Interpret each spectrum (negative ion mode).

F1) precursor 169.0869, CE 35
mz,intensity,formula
71.0500,46,C4H7O-
76.8720,22,
94.9804,56,
125.0970,100,C8H13O-
Interpretation: C9H13O3-; most likely C9H14O3 as [M-H]-. No structure assigned. It comes off at 9.2 min.

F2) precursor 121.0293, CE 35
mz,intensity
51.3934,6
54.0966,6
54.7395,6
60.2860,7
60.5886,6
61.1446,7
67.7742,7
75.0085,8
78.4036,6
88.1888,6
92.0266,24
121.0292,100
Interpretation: Tentatively 4-hydroxybenzaldehyde, O=Cc1ccc(O)cc1 or a related isomer (C7H6O2, [M-H]-). It comes off at 9.2 min.

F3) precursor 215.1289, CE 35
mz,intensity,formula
61.9882,7,
90.8651,6,
100.9334,30,
140.0584,5,
153.1282,69,C10H17O-
197.1180,30,C11H17O3-
215.1288,100,C11H19O4- precursor
Interpretation: C11H19O4-; most likely C11H20O4 as [M-H]-. No structure assigned. Class: Fatty Acyls. It comes off at 9.2 min.
Chance of each structure for C11H20O4 [M-H]-: Undecanedioic acid, O=C(O)CCCCCCCCCC(=O)O 30%; not listed 70%

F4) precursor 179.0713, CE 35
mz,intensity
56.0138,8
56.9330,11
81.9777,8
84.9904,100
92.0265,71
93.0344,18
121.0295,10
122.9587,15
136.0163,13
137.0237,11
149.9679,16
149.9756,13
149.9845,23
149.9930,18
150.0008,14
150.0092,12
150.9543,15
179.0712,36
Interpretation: C10H11O3-; most likely C10H12O3 as [M-H]-. No structure assigned. Much of the strong signal is not assigned to this ion. It comes off at 9.1 min.

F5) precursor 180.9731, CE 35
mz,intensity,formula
71.0348,3,
80.9657,3,
84.9906,5,CF3O-
92.9197,15,
92.9938,20,
93.0344,4,
112.9853,100,C2F3O2-
136.9834,12,C2HF3NaO2-
Interpretation: Likely Trifluoroacetic acid, O=C(O)C(F)(F)F (C2HF3O2, [M-H+HCOONa]-). Another ion of the same compound would help confirm this. The spectrum may be mixed. It comes off at 9.1 min.

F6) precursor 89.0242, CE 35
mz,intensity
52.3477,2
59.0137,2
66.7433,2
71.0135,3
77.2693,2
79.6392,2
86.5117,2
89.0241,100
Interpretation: Tentatively Glyceraldehyde, O=CC(O)CO or a related isomer (C3H6O3, [M-H]-). It comes off at 9.2 min.

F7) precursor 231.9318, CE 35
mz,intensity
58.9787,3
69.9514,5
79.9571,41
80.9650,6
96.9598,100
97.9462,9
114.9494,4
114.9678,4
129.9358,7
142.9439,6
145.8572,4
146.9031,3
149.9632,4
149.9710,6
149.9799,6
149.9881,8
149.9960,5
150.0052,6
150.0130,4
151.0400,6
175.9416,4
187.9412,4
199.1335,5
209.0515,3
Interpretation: Likely inorganic or metal-containing ion. The spectrum may be mixed. It comes off at 9.2 min.

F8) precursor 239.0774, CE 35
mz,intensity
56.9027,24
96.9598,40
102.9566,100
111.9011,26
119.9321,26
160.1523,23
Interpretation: The ion is C8H15O8-. This scan alone may not settle the call. Much of the strong signal is not assigned to this ion. It comes off at 9.2 min.

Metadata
Species: Homo sapiens
Instrument: Thermo Fusion Tribrid Orbitrap
This injection: clinical group: ulcerative colitis; material: colon biopsy; treatment: before FMT-AID; factor: Pre-FMT; sample source: Biopsy; chromatography: Reversed phase; ACQUITY UPLC CSH C18 (100 x 1 mm, 1.7 um)
Data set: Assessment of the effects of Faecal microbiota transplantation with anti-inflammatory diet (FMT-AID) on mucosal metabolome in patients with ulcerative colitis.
